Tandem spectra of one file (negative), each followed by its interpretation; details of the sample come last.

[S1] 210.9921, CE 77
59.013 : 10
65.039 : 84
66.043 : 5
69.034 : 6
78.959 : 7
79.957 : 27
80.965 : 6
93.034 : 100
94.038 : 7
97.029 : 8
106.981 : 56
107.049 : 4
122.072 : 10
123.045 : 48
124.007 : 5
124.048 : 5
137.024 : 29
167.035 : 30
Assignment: Fragments with one fitting formula: 69.034 C4H5O-, 59.013 C2H3O2-. No confident formula. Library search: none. The spectrum may be mixed. Elutes at 946 s.

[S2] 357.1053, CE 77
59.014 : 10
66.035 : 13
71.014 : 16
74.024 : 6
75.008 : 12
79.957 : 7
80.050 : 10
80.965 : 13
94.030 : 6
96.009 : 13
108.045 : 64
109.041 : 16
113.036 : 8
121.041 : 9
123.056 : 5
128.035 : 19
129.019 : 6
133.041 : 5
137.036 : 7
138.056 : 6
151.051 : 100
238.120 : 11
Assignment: Fragments with one fitting formula: 128.035 C5H6NO3-, 109.041 C5H5N2O-, 108.045 C6H6NO-, 96.009 C4H2NO2-, 80.050 C5H6N-, 75.008 C2H3O3-, 71.014 C3H3O2-, 66.035 C4H4N-. Tentative formulas, best first: C13H17N4O8- 0.84. The first would be C13H18N4O8 as [M-H]-. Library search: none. Elutes at 947 s.

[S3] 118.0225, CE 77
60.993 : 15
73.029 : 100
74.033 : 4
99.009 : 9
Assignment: No confident formula. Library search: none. Elutes at 949 s.

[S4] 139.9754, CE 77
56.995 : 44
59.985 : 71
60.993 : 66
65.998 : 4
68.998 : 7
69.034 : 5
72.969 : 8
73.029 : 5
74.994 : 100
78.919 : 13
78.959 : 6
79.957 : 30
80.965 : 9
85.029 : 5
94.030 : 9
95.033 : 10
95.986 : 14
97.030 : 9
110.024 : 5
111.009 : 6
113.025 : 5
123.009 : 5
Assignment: Precursor loses CO2 to 95.986. No confident formula. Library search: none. Elutes at 949 s.

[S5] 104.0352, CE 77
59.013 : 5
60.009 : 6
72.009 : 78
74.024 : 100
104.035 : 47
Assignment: Precursor loses CH2O to 74.024, CH4O to 72.009. Likely SERINE, NC(CO)C(=O)O (C3H7NO3, [M-H]-). Class: Carboxylic acids and derivatives. Elutes at 949 s.
Ranked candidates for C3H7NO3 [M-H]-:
SERINE, NC(CO)C(=O)O: 89%
not listed: 11%

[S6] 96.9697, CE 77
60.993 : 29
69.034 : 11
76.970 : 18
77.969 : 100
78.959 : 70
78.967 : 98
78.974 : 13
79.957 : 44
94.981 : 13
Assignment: Likely inorganic or metal-containing ion. Elutes at 950 s.

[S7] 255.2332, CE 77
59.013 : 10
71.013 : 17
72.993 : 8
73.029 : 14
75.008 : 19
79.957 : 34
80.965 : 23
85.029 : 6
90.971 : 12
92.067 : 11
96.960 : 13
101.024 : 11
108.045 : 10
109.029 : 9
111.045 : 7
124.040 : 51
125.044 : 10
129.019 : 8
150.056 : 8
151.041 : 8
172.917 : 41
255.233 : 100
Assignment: Best ion formula, uncertain: C16H31O2-. Much of the strong signal is not assigned to this ion. Elutes at 950 s.

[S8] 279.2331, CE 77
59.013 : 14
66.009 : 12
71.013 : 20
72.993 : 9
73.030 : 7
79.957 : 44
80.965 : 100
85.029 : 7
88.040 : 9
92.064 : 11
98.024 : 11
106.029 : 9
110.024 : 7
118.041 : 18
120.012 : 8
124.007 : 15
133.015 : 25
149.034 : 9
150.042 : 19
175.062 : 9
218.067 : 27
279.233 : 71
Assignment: Best ion formula, uncertain: C18H31O2-. Much of the strong signal is not assigned to this ion. Elutes at 950 s.

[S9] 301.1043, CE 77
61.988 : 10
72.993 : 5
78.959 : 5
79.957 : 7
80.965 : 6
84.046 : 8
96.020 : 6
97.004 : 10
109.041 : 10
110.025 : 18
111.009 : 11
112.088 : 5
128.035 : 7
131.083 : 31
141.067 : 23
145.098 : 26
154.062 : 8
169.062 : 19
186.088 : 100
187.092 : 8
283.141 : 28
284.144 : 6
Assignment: Fragments with one fitting formula: 169.062 C7H9N2O3-, 154.062 C6H8N3O2-, 145.098 C6H13N2O2-, 141.067 C6H9N2O2-, 131.083 C5H11N2O2-, 111.009 C5H3O3-, 110.025 C5H4NO2-, 109.041 C5H5N2O-. No confident formula. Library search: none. The spectrum may be mixed. Elutes at 950 s.

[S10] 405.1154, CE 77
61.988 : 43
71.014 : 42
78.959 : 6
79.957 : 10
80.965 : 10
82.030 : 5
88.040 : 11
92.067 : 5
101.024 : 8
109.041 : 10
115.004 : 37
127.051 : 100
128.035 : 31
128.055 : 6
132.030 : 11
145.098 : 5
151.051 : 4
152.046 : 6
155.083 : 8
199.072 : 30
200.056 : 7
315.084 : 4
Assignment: Fragments with one fitting formula: 155.083 C7H11N2O2-, 128.035 C5H6NO3-, 127.051 C5H7N2O2-, 115.004 C4H3O4-, 109.041 C5H5N2O-, 101.024 C4H5O3-, 88.040 C3H6NO2-, 71.014 C3H3O2-. Tentative formulas, best first: C15H21N2O11- 0.75; C16H25N2O6S2- 0.13. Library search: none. Elutes at 951 s.

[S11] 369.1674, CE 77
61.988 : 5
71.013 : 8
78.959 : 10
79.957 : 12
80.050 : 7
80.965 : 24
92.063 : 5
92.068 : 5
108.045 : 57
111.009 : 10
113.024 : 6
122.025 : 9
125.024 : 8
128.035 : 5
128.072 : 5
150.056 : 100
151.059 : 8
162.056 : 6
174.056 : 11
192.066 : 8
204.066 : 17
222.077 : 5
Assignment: Fragments with one fitting formula: 128.035 C5H6NO3-, 125.024 C6H5O3-, 113.024 C5H5O3-, 111.009 C5H3O3-, 108.045 C6H6NO-, 80.050 C5H6N-, 71.013 C3H3O2-. No confident formula. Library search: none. Elutes at 951 s.

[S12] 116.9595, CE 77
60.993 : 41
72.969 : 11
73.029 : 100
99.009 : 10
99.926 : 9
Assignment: No confident formula. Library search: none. The spectrum may be mixed. Elutes at 952 s.

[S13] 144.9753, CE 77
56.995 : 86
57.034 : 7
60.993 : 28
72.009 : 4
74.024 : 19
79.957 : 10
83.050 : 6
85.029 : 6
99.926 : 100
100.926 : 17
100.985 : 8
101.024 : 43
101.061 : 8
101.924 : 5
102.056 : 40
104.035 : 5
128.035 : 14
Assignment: No confident formula. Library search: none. Elutes at 953 s.

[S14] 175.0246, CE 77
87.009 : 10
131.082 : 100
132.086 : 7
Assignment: Ion formula C6H7O6-; adduct and structure open. Much of the strong signal is not assigned to this ion. Elutes at 953 s.

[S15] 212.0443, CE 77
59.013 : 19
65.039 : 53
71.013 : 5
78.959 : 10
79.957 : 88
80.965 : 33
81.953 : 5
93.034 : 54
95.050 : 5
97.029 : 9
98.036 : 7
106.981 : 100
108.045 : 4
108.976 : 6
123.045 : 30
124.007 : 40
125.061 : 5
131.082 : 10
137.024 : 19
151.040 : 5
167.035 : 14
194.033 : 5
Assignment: Fragments with one fitting formula: 131.082 C5H11N2O2-, 98.036 C3H4N3O-, 93.034 C6H5O-, 65.039 C5H5-, 59.013 C2H3O2-. Often a marker: 93.034 (phenolate); isomers are possible. No confident formula. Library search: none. Elutes at 954 s.

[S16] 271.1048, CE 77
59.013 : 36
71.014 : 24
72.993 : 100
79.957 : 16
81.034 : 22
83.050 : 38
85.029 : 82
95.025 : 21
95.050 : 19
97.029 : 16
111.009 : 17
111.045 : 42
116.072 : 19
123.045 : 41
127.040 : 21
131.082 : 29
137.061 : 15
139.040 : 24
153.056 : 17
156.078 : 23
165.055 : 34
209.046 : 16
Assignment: Fragments with one fitting formula: 131.082 C5H11N2O2-, 123.045 C7H7O2-, 111.045 C6H7O2-, 85.029 C4H5O2-, 83.050 C5H7O-, 72.993 C2HO3-, 71.014 C3H3O2-, 59.013 C2H3O2-. Tentative formulas, best first: C10H15N4O5- 0.83. The first would be C10H16N4O5 as [M-H]-. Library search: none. The spectrum may be mixed. Elutes at 954 s.

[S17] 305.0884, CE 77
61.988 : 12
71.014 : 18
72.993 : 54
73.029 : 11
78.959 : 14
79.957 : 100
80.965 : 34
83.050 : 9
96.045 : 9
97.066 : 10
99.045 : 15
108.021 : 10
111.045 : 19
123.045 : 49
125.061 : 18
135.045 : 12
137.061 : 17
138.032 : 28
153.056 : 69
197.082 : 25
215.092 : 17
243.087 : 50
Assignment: Fragments with one fitting formula: 153.056 C8H9O3-, 125.061 C7H9O2-, 123.045 C7H7O2-, 111.045 C6H7O2-, 99.045 C5H7O2-, 73.029 C3H5O2-, 72.993 C2HO3-, 71.014 C3H3O2-. Tentative formulas, best first: C13H21O4S2- 0.13. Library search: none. Elutes at 955 s.

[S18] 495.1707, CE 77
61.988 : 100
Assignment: Tentative formulas, best first: C25H27N4O5S- 0.35. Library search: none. Elutes at 955 s.

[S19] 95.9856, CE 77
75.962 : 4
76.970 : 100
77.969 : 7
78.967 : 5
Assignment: Likely inorganic or metal-containing ion. Elutes at 957 s.

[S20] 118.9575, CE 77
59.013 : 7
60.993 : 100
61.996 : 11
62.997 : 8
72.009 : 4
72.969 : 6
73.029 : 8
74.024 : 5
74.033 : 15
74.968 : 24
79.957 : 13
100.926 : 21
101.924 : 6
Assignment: Precursor loses CO2 to 74.968. No confident formula. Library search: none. Elutes at 957 s.

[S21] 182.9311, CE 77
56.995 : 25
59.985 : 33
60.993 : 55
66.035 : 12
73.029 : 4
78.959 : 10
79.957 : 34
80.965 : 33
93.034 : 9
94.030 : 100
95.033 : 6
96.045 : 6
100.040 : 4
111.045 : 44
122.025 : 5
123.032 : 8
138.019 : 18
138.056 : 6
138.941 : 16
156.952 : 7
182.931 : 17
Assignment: Precursor loses CO2 to 138.941. No confident formula. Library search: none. Elutes at 957 s.

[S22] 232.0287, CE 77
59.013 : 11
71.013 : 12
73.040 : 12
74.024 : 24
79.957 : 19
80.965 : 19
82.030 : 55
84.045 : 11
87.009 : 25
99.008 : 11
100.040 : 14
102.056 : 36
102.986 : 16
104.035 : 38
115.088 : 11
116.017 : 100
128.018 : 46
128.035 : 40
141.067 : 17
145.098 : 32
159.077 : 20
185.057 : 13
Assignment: Precursor loses C5H7NO3 to 102.986. C8H10NO5S-; most likely C8H11NO5S as [M-H]-. No structure assigned. Elutes at 958 s.

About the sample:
Organism listed for the study: Mus musculus
MS platform: Thermo Q Exactive Orbitrap
Sample metadata: material: Feces; chromatography: HILIC; Merck SeQuant ZIC-pHILIC (150 x 2.1mm,5um)
Title: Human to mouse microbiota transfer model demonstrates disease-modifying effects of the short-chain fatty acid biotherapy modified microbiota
